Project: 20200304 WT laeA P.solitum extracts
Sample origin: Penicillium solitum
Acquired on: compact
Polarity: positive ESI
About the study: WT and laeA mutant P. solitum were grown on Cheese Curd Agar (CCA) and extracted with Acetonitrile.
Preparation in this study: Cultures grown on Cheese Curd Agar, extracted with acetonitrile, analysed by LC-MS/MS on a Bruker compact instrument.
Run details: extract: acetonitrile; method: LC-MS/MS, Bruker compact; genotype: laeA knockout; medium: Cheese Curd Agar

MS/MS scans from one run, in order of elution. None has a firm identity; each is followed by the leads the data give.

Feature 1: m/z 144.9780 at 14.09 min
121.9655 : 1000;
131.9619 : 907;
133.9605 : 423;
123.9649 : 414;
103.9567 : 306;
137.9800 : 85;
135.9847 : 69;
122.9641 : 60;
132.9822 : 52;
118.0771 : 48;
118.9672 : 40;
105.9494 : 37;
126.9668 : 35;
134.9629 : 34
Reads as inorganic or metal-containing ion. (p = 0.80)

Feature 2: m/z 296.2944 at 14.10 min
256.2648 : 1000 (C16H34NO+ (C3H4 lost));
105.0715 : 454 (C8H9+ (C11H29NO lost));
109.1013 : 433 (C8H13+ (C11H25NO lost));
95.0881 : 416;
257.2710 : 400;
107.0888 : 275;
135.1154 : 214 (C10H15+ (C9H23NO lost));
114.0919 : 212 (C6H12NO+ (C13H26 lost));
97.1004 : 205 (C7H13+ (C12H25NO lost));
97.0646 : 197 (C6H9O+ (C13H29N lost));
133.1024 : 184 (C10H13+ (C9H25NO lost));
100.0797 : 177;
169.1190 : 175;
111.0820 : 151 (C7H11O+ (C12H27N lost));
98.0674 : 144;
115.9647 : 139;
116.9904 : 133;
125.0984 : 123;
143.0796 : 121;
117.9761 : 116;
176.1276 : 116;
102.0947 : 112;
147.0184 : 100;
177.0531 : 98;
119.0889 : 96;
197.1690 : 95;
185.1351 : 93;
119.0559 : 89
Ion formula probably C19H38NO+. (p = 0.59)

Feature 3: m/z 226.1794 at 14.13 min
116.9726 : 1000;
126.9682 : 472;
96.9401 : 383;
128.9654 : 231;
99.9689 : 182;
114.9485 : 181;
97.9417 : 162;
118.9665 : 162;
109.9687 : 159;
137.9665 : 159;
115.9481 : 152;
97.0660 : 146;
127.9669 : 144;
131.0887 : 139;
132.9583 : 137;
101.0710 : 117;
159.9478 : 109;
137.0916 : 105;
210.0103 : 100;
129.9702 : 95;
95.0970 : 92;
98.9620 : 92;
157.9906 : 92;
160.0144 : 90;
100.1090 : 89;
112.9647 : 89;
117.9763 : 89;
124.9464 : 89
Ion formula probably C13H24NO2+. This scan alone may not settle the call. Some main peaks are unassigned, so the spectrum may be mixed.

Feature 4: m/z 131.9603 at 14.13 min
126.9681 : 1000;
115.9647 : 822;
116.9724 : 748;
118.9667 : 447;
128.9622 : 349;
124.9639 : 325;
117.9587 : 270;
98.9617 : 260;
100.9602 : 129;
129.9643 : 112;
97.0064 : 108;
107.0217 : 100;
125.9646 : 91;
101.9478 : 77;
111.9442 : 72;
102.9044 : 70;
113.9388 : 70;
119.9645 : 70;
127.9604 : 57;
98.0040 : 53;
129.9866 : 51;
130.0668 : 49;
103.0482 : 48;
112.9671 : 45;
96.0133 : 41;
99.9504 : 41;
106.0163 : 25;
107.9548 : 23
Reads as inorganic or metal-containing ion. (p = 0.80)

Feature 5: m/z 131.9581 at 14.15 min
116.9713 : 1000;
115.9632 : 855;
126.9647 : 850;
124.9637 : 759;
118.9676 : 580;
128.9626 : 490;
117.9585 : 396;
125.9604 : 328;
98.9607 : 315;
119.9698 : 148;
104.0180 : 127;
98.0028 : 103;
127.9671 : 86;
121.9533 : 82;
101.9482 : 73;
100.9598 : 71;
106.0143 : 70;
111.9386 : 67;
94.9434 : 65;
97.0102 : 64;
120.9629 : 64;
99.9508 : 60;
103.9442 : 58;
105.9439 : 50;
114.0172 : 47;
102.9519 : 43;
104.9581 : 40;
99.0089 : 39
Reads as inorganic or metal-containing ion. (p = 0.80)

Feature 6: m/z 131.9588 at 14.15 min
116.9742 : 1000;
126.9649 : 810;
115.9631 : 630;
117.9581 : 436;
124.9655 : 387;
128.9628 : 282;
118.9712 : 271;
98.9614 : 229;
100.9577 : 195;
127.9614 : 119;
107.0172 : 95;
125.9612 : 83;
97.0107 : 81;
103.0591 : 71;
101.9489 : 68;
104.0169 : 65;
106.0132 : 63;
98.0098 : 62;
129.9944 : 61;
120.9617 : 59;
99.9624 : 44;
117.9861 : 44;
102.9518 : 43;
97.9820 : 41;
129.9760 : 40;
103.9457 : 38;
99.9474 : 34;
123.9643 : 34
Reads as inorganic or metal-containing ion. (p = 0.80)

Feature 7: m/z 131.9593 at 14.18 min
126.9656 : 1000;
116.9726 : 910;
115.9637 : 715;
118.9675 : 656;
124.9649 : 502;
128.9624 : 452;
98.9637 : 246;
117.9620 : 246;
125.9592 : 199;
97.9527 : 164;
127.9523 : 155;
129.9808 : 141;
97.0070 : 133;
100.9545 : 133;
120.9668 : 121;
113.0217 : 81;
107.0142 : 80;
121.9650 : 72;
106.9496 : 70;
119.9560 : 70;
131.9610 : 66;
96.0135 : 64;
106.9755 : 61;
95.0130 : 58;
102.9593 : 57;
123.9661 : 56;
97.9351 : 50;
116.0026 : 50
Reads as inorganic or metal-containing ion. (p = 0.80)

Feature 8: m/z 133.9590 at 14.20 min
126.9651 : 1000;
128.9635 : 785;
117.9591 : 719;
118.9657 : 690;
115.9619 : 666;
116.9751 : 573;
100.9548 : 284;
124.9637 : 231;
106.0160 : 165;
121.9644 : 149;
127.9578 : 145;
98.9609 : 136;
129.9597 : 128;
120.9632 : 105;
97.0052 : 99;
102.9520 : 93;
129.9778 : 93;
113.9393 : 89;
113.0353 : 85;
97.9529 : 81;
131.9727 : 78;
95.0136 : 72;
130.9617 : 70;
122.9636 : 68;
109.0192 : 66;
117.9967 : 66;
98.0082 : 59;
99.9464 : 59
Reads as inorganic or metal-containing ion. (p = 0.80)

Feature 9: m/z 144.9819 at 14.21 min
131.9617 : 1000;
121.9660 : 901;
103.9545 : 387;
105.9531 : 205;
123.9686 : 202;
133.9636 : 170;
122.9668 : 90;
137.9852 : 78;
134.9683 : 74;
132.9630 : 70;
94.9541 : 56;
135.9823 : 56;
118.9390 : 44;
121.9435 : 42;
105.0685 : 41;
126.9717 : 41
Likely iron adduct ion: FeC3H7NO2+. (p = 0.95)

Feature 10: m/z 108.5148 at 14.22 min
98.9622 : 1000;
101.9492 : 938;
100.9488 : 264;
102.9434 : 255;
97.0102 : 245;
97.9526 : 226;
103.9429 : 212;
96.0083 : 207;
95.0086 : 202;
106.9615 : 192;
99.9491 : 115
Reads as inorganic or metal-containing ion. This scan alone may not settle the call. (p = 0.72)

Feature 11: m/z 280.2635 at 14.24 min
95.0863 : 1000 (C7H11+ (C11H23NO lost));
97.1021 : 752 (C7H13+ (C11H21NO lost));
100.0759 : 506 (C5H10NO+ (C13H24 lost));
109.1014 : 462 (C8H13+ (C10H21NO lost));
97.0654 : 431 (C6H9O+ (C12H25N lost));
107.0855 : 388 (C8H11+ (C10H23NO lost));
114.0914 : 342 (C6H12NO+ (C12H22 lost));
121.1015 : 339 (C9H13+ (C9H21NO lost));
111.0811 : 314 (C7H11O+ (C11H23N lost));
135.1178 : 234 (C10H15+ (C8H19NO lost));
111.1172 : 144 (C8H15+ (C10H19NO lost));
240.2688 : 135;
134.0969 : 132 (C9H12N+ (C9H22O lost));
105.0700 : 130 (C8H9+ (C10H25NO lost));
125.0955 : 125 (C8H13O+ (C10H21N lost));
149.1327 : 89 (C11H17+ (C7H17NO lost));
128.1083 : 81 (C7H14NO+ (C11H20 lost));
123.1176 : 77 (C9H15+ (C9H19NO lost));
149.0216 : 75;
139.1099 : 72 (C9H15O+ (C9H19N lost));
98.1011 : 63;
114.1281 : 63 (C7H16N+ (C11H18O lost));
119.0854 : 61 (C9H11+ (C9H23NO lost));
142.1192 : 56;
100.1111 : 52 (C6H14N+ (C12H20O lost));
109.0647 : 48 (C7H9O+ (C11H25N lost));
128.1455 : 44;
96.0902 : 43
Ion formula probably C18H34NO+. This scan alone may not settle the call. (p = 0.83)

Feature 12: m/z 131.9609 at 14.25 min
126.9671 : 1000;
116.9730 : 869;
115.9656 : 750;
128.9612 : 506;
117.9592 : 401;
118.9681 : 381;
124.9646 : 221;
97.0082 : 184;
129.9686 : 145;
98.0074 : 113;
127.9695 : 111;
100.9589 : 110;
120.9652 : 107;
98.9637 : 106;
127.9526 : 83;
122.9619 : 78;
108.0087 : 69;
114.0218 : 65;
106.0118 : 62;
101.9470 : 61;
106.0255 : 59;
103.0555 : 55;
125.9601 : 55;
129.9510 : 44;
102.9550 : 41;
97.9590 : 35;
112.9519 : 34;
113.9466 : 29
Reads as inorganic or metal-containing ion. (p = 0.80)

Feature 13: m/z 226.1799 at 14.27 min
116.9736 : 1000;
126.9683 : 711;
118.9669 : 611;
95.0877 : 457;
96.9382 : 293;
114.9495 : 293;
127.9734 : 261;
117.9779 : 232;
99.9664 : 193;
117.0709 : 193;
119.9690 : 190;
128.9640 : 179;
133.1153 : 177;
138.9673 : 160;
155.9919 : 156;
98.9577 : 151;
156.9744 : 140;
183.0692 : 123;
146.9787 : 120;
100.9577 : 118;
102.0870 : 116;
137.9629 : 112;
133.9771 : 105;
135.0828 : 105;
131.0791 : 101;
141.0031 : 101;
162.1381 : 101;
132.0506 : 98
Ion formula probably C13H24NO2+. This scan alone may not settle the call. Some main peaks are unassigned, so the spectrum may be mixed.

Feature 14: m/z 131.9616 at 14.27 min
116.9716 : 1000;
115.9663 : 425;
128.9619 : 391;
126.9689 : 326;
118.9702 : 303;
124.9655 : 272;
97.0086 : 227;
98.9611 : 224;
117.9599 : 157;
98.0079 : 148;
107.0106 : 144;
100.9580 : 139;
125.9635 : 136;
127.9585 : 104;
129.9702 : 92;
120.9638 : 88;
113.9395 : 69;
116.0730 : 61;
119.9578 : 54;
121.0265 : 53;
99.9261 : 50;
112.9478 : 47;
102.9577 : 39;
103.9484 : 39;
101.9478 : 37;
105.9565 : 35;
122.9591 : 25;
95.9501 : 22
Reads as inorganic or metal-containing ion. (p = 0.80)

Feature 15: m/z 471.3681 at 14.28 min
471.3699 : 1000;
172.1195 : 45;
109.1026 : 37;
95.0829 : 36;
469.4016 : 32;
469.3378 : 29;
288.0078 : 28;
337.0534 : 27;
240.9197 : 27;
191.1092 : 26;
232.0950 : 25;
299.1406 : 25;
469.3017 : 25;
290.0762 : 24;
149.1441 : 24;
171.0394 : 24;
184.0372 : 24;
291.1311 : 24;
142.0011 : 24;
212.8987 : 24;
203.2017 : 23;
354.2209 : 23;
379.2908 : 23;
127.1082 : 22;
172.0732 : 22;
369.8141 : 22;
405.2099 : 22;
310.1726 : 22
Ion formula probably C27H51O6+.
